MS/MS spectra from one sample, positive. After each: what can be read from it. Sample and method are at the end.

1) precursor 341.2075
56.0067; 57 | 67.0546; 77 C5H7+ | 81.0702; 130 C6H9+
95.0858; 133 C7H11+ | 109.1012; 108 C8H13+ | 133.1008; 563 C10H13+
159.1161; 86 C12H15+ | 173.1318; 1000 C13H17+ | 253.1958; 115 C19H25+ (loss of CH5NaO3)
255.2100; 294 C19H27+ (loss of CH3NaO3) | 301.1404; 474
Annotation: C20H30NaO3+; most likely C20H30O3 as [M+Na]+. No structure assigned. RT = 10.4 min.
Possible structures for C20H30O3 [M+Na]+ (probability): 12-Hydroxyabietic acid, CC(C)C1=CC2=CCC3C(C)(C(=O)O)CCCC3(C)C2CC1O (0.06) | 7alpha-Hydroxykaur-16-en-19-oic acid, C=C1CC23CC1CCC2C1(C)CCCC(C)(C(=O)O)C1CC3O (0.04) | C=CC1(C)C=C2CCC3C(C)(C(=O)O)CCCC3(C)C2CC1O (0.03) | none of these (0.87)

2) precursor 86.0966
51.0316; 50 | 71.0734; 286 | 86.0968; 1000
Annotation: Tentative composition C5H12N+. Possibly formed in the source. RT = 13.8 min

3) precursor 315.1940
67.0546; 59 C5H7+ | 81.0702; 51 C6H9+ | 91.0544; 260 C7H7+
92.0578; 93 | 95.0856; 45 C7H11+ | 97.1013; 49 C7H13+
187.1112; 1000 C13H15O+ | 188.1145; 64 | 213.1271; 53 C15H17O+
218.1132; 44 | 224.0461; 52 | 269.1899; 77 C19H25O+ (loss of CH2O2)
293.6798; 44 | 315.1942; 321 precursor
Annotation: Tentatively CC(C)c1ccc2c(c1)C(=O)CC1C(C)(C(=O)O)CCCC21C (C20H26O3, [M+H]+). Likely class: Prenol lipids. RT = 11.1 min.
Possible structures for C20H26O3 [M+H]+ (probability): CC(C)c1ccc2c(c1)C(=O)CC1C(C)(C(=O)O)CCCC21C (0.67) | CC(C)c1ccc2c(c1)CC(=O)C1C(C)(C(=O)O)CCCC21C (0.06) | CC(C)c1ccc2c(c1)C(=O)CC1C(C)(OC=O)CCCC21C (0.05) | none of these (0.22)

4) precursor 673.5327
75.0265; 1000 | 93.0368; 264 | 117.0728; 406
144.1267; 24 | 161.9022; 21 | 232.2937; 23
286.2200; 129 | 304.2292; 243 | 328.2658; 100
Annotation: Formula candidates: C41H73N2O3S+ (score 0.27, explains 77%). RT = 10.2 min

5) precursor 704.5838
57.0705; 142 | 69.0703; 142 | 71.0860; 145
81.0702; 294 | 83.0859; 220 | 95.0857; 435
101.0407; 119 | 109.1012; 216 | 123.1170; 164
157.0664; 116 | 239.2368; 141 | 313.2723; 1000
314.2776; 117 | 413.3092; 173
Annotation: Low-mass fragments fit 123.1170 C9H15+, 109.1012 C8H13+, 95.0857 C7H11+, 83.0859 C6H11+, 81.0702 C6H9+, 71.0860 C5H11+, 69.0703 C5H9+, 57.0705 C4H9+. RT = 11.3 min

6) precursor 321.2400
57.0704; 404 C4H9+ | 67.0547; 290 C5H7+ | 69.0702; 292 C5H9+
71.0860; 329 C5H11+ | 81.0701; 497 C6H9+ | 85.1014; 119 C6H13+
95.0857; 784 C7H11+ | 97.1012; 112 C7H13+ | 109.1012; 510 C8H13+
111.1166; 142 C8H15+ | 123.1163; 296 C9H15+ | 211.2052; 125 C14H27O+
285.2414; 1000 C17H33O3+ (loss of CHNa) | 286.2454; 360
Annotation: Tentative composition C18H34NaO3+. Another ion of the same compound would help confirm this. RT = 10.7 min

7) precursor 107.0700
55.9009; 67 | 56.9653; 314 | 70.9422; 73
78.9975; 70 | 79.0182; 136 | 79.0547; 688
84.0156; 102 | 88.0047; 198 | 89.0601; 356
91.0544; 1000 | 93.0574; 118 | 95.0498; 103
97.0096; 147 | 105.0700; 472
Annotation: C4H11O3+; most likely C4H10O3 as [M+H]+. No structure assigned. Some main peaks are unassigned, so the spectrum may be mixed. RT = 15.0 min

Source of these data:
Organisms in the study include: Bacteria, Fungi
Acquired on: Q Exactive Plus
Study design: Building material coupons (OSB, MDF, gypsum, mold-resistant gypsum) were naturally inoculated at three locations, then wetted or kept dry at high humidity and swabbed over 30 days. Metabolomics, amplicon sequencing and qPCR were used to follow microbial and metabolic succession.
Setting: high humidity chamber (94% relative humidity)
Material: building material coupon swab
Study: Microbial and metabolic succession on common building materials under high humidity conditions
